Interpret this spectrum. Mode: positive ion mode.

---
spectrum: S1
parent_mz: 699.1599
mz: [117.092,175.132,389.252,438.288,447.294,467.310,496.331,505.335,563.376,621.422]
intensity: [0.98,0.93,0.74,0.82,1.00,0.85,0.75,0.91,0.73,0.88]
No annotation. Elutes at 11.9 min.

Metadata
Source: Homo sapiens
Acquired on: maXis
Preparation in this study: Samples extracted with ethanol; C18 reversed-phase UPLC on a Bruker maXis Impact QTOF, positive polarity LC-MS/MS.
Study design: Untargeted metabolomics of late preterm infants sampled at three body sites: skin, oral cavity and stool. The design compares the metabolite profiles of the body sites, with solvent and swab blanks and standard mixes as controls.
Method: C18 RP-UPLC maXis Impact positive mode
Clinical group: healthy late preterm infant
Material: oral cavity swab
